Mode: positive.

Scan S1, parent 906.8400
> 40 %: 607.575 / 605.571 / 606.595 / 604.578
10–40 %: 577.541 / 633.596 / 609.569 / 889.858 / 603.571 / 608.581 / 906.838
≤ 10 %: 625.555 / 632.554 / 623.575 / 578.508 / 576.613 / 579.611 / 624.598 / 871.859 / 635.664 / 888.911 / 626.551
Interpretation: Ion formula probably C57H110NO6+. The selected precursor is its M+2 isotope peak. Eluted at 1726 s.

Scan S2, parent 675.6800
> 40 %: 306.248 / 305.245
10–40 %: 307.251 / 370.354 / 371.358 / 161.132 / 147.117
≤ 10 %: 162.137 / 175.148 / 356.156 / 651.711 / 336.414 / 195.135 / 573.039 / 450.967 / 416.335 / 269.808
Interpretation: Fragments with one fitting formula: 161.132 C12H17+, 147.117 C11H15+. Formula: undetermined. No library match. Eluted at 1744 s.

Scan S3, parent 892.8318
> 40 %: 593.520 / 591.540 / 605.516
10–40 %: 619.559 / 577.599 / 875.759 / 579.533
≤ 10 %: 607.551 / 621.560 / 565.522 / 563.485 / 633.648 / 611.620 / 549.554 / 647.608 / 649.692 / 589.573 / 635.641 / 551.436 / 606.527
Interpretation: Ion formula C56H110NO6+; adduct and structure open. This scan alone may not settle the call. Eluted at 1736 s.

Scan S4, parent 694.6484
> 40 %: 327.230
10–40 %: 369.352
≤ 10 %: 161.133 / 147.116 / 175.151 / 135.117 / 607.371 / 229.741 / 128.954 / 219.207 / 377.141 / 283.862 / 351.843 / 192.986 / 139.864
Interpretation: Ion formula probably C47H84NO2+. Eluted at 1737 s.

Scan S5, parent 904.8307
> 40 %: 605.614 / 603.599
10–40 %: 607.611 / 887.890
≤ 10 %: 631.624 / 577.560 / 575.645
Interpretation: Ion formula probably C57H110NO6+. This scan alone may not settle the call. Eluted at 1723 s.

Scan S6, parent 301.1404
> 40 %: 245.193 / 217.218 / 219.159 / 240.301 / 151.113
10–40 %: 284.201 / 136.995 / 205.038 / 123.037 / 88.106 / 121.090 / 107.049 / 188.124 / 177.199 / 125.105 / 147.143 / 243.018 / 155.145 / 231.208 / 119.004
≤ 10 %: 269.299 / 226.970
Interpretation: Ion formula probably C16H22NaO4+. This scan alone may not settle the call. Eluted at 1739 s.

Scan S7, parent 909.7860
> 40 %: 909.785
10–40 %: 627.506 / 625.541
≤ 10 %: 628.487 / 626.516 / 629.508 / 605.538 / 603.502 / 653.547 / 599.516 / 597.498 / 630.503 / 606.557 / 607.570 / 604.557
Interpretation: Ion formula C57H106NaO6+; adduct and structure open. This scan alone may not settle the call. Eluted at 1723 s.

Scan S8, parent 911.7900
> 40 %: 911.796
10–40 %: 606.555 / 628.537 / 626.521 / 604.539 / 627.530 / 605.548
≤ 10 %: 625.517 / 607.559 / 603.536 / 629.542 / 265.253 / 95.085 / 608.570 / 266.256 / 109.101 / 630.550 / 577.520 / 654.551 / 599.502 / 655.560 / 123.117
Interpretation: Ion formula probably C57H106NaO6+. Eluted at 1721 s.

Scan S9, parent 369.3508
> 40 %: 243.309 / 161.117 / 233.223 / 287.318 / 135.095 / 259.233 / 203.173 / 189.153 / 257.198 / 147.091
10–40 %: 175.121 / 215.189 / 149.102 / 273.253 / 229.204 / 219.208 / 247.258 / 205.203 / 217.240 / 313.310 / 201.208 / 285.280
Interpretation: Ion formula probably C27H45+. This scan alone may not settle the call. Some main peaks are unassigned, so the spectrum may be mixed. Eluted at 1723 s.

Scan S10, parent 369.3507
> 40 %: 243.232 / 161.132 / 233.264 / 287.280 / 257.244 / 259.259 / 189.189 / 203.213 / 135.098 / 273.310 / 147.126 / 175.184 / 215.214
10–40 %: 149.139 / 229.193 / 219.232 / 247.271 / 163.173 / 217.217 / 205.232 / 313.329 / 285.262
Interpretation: Ion formula probably C27H45+. This scan alone may not settle the call. Some main peaks are unassigned, so the spectrum may be mixed. Eluted at 1742 s.

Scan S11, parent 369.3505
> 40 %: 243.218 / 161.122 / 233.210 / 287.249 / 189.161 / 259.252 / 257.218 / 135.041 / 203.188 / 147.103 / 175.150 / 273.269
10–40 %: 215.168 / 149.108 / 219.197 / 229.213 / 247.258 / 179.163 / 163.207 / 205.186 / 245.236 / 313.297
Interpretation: Ion formula C27H45+; adduct and structure open. This scan alone may not settle the call. Some main peaks are unassigned, so the spectrum may be mixed. Eluted at 1733 s.

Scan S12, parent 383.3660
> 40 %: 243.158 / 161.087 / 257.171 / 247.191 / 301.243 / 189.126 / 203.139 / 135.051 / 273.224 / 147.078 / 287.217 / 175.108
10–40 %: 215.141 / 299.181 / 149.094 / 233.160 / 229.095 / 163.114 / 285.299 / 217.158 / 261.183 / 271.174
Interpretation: Ion formula C28H47+; adduct and structure open. This scan alone may not settle the call. Some main peaks are unassigned, so the spectrum may be mixed. Eluted at 1721 s.

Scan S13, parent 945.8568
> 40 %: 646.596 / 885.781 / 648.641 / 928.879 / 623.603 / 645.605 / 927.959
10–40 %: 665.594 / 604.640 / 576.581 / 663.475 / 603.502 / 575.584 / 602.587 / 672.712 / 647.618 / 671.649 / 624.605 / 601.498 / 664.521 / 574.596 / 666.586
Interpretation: Ion formula probably C59H113N2O6+. Another ion of the same compound would help confirm this. Eluted at 1725 s.
Peak assignments: 602.587: C40H76NO2+ | 604.640: C41H82NO+ | 646.596: C38H80NO6+ | 885.781: C56H103NO6+•

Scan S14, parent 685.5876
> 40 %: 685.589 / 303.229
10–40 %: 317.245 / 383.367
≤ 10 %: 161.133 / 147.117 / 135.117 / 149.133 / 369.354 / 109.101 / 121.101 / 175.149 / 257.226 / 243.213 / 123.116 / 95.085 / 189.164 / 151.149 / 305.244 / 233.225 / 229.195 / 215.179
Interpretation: Tentatively SE 28:1/18:2, CCCCCC=CCC=CCCCCCCCC(=O)OC1CCC2(C)C(=CCC3C2CCC2(C)C(C(C)CCC(C)C(C)C)CCC32)C1 or a related isomer (C46H78O2, [M+Na]+). Eluted at 1727 s.
Candidates for C46H78O2 [M+Na]+, with the chance of each: SE 28:1/18:2, CCCCCC=CCC=CCCCCCCCC(=O)OC1CCC2(C)C(=CCC3C2CCC2(C)C(C(C)CCC(C)C(C)C)CCC32)C1, p=0.53 | CCCCCC=CCC=CCCCCCCCC(=O)OC1CCC2(C)C(=CCC3(C)C2CCC2(C)C(C(C)CCCC(C)C)CCC23)C1, p=0.08 | CCCCCC=CCC=CCCCCCCCC(=O)OC1CCC2(C)C(=CCC3C2CCC2(C)C(C(C)CCCCC(C)C)CCC32)C1, p=0.06 | something else, p=0.33
Peak assignments: 135.117: C10H15+ | 147.117: C11H15+ | 161.133: C12H17+ | 303.229: C18H32NaO2+ | 317.245: C19H34NaO2+ | 383.367: C28H47+ | 685.589: precursor

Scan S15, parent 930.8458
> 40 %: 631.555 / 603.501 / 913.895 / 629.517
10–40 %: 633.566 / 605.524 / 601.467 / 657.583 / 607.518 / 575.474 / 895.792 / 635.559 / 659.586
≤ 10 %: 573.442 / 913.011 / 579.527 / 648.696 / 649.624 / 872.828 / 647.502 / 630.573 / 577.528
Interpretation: Ion formula C59H112NO6+; adduct and structure open. Eluted at 1732 s.

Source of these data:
Organism or sample type: Homo sapiens
MS platform: LTQ Velos ETD
Sample: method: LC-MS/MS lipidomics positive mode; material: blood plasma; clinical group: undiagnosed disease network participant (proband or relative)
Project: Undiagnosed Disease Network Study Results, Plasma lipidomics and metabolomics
